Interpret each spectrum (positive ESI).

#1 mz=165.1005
95.059[71] = C5H7N2+
96.062[7]
96.079[5] = C6H10N+
106.064[11] = C7H8N+
115.052[24]
121.074[11] = C7H9N2+
123.090[100] = C7H11N2+
124.075[9] = C7H10NO+
124.092[9]
144.077[6]
Assignment: Best ion formula, uncertain: C9H13N2O+. (p = 0.89). tR 226 s.

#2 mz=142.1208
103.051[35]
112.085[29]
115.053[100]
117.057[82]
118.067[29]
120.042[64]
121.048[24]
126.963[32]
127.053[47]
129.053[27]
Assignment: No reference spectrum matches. No confident formula. tR 219 s.

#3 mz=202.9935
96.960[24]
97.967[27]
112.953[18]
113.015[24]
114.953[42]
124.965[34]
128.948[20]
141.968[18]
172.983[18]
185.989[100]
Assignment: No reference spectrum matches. No confident formula. Mass differences fit CH2O to 172.983. tR 461 s.

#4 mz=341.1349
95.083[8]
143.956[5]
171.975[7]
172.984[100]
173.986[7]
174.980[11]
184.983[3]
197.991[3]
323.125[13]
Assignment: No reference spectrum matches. Tentative formulas, best first: C12H25N2O7S+ (90% of fragment height). Mass differences fit H2O to 323.125. tR 617 s.

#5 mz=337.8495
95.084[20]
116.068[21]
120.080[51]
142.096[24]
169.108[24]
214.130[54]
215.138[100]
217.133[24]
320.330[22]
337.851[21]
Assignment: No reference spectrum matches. No confident formula. Small ions: 116.068 C5H10NO2+. tR 280 s.

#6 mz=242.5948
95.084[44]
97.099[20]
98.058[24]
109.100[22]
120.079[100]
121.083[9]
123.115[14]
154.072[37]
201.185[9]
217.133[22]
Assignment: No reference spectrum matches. No confident formula. tR 279 s.

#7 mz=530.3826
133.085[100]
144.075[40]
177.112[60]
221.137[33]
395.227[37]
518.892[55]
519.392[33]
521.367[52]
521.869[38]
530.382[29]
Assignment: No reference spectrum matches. No confident formula. tR 869 s.

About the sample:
Species: Xenorhabdus
Instrument: impact
Preparation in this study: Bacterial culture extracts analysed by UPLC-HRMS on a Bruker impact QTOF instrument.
Project: Xenorhabdus Photorhabdus GoetheUni
Tags: Xenorhabdus, Photorhabus
